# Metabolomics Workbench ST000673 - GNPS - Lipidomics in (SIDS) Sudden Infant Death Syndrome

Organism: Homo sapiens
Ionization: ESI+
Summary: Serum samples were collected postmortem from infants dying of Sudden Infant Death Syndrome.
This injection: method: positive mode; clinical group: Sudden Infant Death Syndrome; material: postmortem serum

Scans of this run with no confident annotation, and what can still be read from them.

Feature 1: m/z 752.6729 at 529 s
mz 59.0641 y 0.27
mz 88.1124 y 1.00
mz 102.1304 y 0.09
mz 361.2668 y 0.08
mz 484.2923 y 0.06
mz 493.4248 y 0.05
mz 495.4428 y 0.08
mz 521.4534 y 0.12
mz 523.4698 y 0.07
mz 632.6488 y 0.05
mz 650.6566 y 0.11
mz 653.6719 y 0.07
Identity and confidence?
Ion formula probably C46H90NO6+. Estimated probability 0.85.
Peak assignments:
- 493.4248 C31H57O4+
- 495.4428 C31H59O4+
- 521.4534 C33H61O4+
- 523.4698 C33H63O4+

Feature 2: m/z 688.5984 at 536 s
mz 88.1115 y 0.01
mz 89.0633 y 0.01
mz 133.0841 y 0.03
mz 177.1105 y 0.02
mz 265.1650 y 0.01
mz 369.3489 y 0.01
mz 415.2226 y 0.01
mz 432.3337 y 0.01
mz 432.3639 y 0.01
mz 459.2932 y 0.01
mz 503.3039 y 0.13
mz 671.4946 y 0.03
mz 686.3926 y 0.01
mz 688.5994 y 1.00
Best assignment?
Ion formula probably C42H83KNO3+. This ion alone may not settle the call.

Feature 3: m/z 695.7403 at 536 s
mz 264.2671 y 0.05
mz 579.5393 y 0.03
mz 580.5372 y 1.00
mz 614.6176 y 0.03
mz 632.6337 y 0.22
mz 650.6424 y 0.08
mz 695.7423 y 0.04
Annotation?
Reads as inorganic or metal-containing ion. Estimated probability 0.80.

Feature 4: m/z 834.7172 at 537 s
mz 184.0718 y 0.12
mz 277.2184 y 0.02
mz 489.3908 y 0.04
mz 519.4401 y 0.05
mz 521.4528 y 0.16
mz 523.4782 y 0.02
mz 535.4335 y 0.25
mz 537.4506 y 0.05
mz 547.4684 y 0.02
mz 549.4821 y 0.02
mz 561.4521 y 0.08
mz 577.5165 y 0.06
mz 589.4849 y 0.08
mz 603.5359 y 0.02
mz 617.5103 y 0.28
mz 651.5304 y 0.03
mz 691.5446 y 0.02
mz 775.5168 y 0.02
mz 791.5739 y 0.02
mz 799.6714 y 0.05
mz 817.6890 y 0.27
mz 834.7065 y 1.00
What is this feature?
Losses from the precursor: NH3 to 817.6890. Formula: undetermined. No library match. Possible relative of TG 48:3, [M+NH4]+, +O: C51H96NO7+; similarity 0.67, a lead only.

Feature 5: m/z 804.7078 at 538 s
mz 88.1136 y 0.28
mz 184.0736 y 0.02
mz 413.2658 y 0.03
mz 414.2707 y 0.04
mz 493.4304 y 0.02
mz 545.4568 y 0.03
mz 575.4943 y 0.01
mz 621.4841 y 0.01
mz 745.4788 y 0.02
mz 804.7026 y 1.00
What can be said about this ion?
The ion is C50H94NO6+.

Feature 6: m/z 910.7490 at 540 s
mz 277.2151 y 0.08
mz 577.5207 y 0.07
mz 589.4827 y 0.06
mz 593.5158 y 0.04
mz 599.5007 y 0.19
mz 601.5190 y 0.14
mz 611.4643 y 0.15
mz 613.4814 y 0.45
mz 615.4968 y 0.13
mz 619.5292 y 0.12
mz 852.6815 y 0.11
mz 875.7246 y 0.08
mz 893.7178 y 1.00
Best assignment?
C57H100NO7+; most likely C57H96O7 as [M+NH4]+. No structure assigned. Class: Glycerolipids. Estimated probability 0.87.
Peak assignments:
- 277.2151 C18H29O2+
- 577.5207 C37H69O4+
- 589.4827 C37H65O5+
- 593.5158 C37H69O5+
- 599.5007 C39H67O4+
- 601.5190 C39H69O4+
- 611.4643 C39H63O5+
- 613.4814 C39H65O5+
- 615.4968 C39H67O5+
- 619.5292 C39H71O5+
- 852.6815 C54H92O7+•
- 893.7178 C57H97O7+ (NH3 lost)

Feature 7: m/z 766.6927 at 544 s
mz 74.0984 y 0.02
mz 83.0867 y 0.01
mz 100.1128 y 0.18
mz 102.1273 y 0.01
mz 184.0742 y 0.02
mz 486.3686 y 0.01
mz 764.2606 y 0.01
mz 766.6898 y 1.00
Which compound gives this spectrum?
Low-mass fragments fit 100.1128 C6H14N+, 83.0867 C6H11+. Formula: undetermined. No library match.

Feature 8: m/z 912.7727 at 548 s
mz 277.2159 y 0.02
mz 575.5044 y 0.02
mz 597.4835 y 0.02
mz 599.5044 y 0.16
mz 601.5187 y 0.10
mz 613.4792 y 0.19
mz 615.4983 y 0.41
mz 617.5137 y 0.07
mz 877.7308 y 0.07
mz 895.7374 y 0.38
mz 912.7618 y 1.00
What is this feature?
Ion formula probably C57H102NO7+.
Peak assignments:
- 575.5044 C37H67O4+
- 599.5044 C39H67O4+
- 601.5187 C39H69O4+
- 613.4792 C39H65O5+
- 615.4983 C39H67O5+
- 617.5137 C39H69O5+
- 877.7308 C57H97O6+ (H2O + NH3 lost)
- 895.7374 C57H99O7+ (NH3 lost)
- 912.7618 C57H102NO7+ (precursor)
